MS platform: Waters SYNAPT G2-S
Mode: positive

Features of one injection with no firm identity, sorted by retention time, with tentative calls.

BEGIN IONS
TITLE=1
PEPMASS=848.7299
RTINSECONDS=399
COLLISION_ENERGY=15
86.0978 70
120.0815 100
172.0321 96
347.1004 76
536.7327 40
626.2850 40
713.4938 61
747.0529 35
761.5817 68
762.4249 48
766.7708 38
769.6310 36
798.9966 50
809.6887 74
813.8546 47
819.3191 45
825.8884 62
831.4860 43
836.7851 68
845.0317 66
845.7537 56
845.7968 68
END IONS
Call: No confident formula. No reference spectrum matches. The spectrum may be mixed.

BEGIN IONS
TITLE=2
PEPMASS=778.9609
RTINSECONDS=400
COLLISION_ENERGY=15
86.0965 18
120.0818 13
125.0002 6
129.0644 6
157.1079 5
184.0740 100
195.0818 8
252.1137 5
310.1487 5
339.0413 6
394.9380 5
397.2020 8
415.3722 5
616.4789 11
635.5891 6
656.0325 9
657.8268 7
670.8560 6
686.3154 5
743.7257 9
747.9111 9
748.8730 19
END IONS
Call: No confident formula. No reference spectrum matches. The spectrum may be mixed.

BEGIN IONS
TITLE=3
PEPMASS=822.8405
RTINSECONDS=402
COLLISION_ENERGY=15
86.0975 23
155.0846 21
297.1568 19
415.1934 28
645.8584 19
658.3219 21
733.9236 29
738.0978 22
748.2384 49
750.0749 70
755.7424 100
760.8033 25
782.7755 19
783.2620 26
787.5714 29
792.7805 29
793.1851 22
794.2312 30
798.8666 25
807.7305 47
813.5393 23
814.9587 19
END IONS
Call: No confident formula. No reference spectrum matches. The spectrum may be mixed.

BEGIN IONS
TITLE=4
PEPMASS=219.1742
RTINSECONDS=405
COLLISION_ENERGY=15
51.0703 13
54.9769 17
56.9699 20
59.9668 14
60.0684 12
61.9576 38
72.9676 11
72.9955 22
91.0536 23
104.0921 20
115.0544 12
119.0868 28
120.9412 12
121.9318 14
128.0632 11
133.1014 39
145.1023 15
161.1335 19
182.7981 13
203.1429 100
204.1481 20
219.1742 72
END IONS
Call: Ion formula C15H23O+; adduct and structure open.

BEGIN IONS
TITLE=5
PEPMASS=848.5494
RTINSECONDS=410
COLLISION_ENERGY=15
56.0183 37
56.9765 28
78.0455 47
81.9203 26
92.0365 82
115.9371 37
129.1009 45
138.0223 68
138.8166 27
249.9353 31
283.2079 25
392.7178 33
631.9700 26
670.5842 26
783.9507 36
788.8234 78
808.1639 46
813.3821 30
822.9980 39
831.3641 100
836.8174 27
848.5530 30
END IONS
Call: No confident formula. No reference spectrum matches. The spectrum may be mixed.

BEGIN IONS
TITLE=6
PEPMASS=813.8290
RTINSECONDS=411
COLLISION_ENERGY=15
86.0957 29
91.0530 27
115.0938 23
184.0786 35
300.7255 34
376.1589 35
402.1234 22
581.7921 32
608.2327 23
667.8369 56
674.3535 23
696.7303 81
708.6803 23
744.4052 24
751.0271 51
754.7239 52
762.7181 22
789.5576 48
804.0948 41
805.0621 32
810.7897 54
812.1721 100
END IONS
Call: No confident formula. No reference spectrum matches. The spectrum may be mixed.

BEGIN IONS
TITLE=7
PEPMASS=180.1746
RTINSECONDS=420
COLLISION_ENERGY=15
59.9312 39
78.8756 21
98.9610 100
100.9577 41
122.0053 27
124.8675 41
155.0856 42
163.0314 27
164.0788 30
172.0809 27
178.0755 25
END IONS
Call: Best ion formula, uncertain: C12H22N+. Some main peaks are unassigned, so the spectrum may be mixed.

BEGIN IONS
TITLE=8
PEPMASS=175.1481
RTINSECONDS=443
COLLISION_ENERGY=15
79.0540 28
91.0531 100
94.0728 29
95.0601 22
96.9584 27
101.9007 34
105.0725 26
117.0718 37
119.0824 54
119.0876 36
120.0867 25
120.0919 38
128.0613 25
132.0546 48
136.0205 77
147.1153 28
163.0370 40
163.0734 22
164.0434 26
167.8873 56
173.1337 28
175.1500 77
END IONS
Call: No confident formula. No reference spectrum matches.
